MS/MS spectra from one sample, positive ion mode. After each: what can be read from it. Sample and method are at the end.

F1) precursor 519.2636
107.969 ... 87
176.059 ... 31 C9H8N2O2+•
251.053 ... 29 C16H11OS+
307.102 ... 35 C16H19O4S+
363.176 ... 38 C19H27N2O3S+
517.373 ... 41
519.261 ... 999 precursor
Annotation: C24H40N4NaO5S+; most likely C24H40N4O5S as [M+Na]+. No structure assigned. This ion alone may not settle the call. (p = 0.70). RT = 338 s

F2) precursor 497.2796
107.969 ... 26
331.220 ... 28
385.153 ... 30
441.218 ... 322 C20H33N4O5S+
442.220 ... 77
497.279 ... 999 precursor
Annotation: Tentatively Cc1c(C)c(S(=O)(=O)NC(N)=NCCCC(N)C(=O)OC(C)(C)C)c(C)c2c1OC(C)(C)CC2 (C24H40N4O5S, [M+H]+). A better scan would help confirm this. (p = 0.55). RT = 340 s.
Candidates for C24H40N4O5S [M+H]+, with the chance of each: Cc1c(C)c(S(=O)(=O)NC(N)=NCCCC(N)C(=O)OC(C)(C)C)c(C)c2c1OC(C)(C)CC2, p=0.55 | something else, p=0.45

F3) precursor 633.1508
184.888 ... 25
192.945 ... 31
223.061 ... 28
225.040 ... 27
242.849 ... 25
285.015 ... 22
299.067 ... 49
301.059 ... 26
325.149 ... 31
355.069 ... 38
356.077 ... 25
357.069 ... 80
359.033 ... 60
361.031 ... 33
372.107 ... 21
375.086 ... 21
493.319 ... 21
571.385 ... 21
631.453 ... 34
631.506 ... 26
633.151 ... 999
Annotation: Likely siloxane background ion. A better scan would help confirm this. (p = 0.93). RT = 390 s

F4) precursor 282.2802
67.055 ... 117 C5H7+
69.072 ... 418
79.054 ... 110 C6H7+
81.071 ... 300 C6H9+
83.052 ... 132
83.087 ... 999 C6H11+
86.062 ... 202 C4H8NO+
91.055 ... 140 C7H7+
93.071 ... 546 C7H9+
95.086 ... 577 C7H11+
96.088 ... 90
97.067 ... 396
97.101 ... 681 C7H13+
98.105 ... 203
100.077 ... 470 C5H10NO+
107.086 ... 428 C8H11+
109.102 ... 256 C8H13+
111.081 ... 429 C7H11O+
111.116 ... 157
114.093 ... 593 C6H12NO+
115.095 ... 82
121.102 ... 473 C9H13+
125.097 ... 138 C8H13O+
128.107 ... 246 C7H14NO+
135.118 ... 725 C10H15+
139.113 ... 193 C9H15O+
142.124 ... 113 C8H16NO+
149.132 ... 299
163.150 ... 261
170.154 ... 114
177.163 ... 146
226.217 ... 81
240.272 ... 426
247.240 ... 105
265.255 ... 245 C18H33O+
282.280 ... 473 precursor
Annotation: A weak lead: FA 18:1 amide, C18H35NO, [M+H]+. (p = 0.51). RT = 355 s

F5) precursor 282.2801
69.070 ... 315 C5H9+
79.057 ... 393
83.086 ... 996 C6H11+
86.061 ... 305 C4H8NO+
88.076 ... 882 C4H10NO+
93.072 ... 305
95.085 ... 999
97.101 ... 482 C7H13+
100.076 ... 854 C5H10NO+
102.093 ... 761
107.087 ... 535 C8H11+
109.100 ... 584
116.108 ... 407 C6H14NO+
121.102 ... 322 C9H13+
125.096 ... 319
135.115 ... 553
139.117 ... 255
144.140 ... 248
149.135 ... 241
177.167 ... 237
186.189 ... 251
240.269 ... 326 C16H34N+
247.241 ... 266
Annotation: C18H36NO+; most likely C18H35NO as [M+H]+. No structure assigned. (p = 0.85). RT = 376 s

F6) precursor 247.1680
107.061 ... 85 C6H7N2+
124.088 ... 999 C6H10N3+
125.090 ... 108
148.087 ... 219 C8H10N3+
245.136 ... 55
Annotation: Ion formula probably C12H19N6+. (p = 0.74). RT = 367 s

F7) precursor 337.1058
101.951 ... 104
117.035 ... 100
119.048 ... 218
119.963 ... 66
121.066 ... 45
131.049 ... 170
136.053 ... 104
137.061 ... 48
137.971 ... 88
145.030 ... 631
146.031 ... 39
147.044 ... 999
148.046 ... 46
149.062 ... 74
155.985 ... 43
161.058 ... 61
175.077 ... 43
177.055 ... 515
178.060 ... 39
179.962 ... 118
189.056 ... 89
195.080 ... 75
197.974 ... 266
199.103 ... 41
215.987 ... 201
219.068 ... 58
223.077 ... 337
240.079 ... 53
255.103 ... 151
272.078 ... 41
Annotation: No confident formula. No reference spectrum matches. RT = 261 s

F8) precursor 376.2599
125.073 ... 15
126.054 ... 21
208.146 ... 35 C11H18N3O+
209.129 ... 201 C11H17N2O2+
210.112 ... 15
218.129 ... 81
219.112 ... 21
275.177 ... 61 C16H23N2O2+ (piece *c1cc(NC(=O)C(C)(C)C)cc(NC(=O)C(C)(C)C)c1)
276.180 ... 18
292.204 ... 274 C16H26N3O2+ (piece *Nc1cc(NC(=O)C(C)(C)C)cc(NC(=O)C(C)(C)C)c1)
293.190 ... 156 C19H23N3+•
294.192 ... 17
295.198 ... 9
302.188 ... 281 C17H24N3O2+
303.188 ... 47
304.186 ... 11
341.258 ... 9
343.225 ... 12
358.249 ... 19
376.261 ... 999 precursor
Annotation: [M+H]+ of C21H33N3O3, probably CC(C)(C)C(=O)Nc1cc(NC(=O)C(C)(C)C)cc(NC(=O)C(C)(C)C)c1. Class: Benzene and substituted derivatives. (p = 0.70). RT = 263 s.
Candidates for C21H33N3O3 [M+H]+, with the chance of each: CC(C)(C)C(=O)Nc1cc(NC(=O)C(C)(C)C)cc(NC(=O)C(C)(C)C)c1, p=0.70 | something else, p=0.30

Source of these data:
Organism: Bacteroides vulgatus
Instrument: impact HD
Study design: Four human gut bacteria were grown anaerobically for 48 h in diluted BHI medium, some with a mix of reference chemical compounds added. Extracts were analysed by LC-MS/MS to find microbial biotransformation of the compounds. Uninoculated medium controls are included.
This injection: extract: methanol-water (1:1); strain: ATCC 8482; medium: diluted BHI; setting: anaerobic; material: bacterial culture; treatment: reference chemical compound mix; time: 48 h
Project: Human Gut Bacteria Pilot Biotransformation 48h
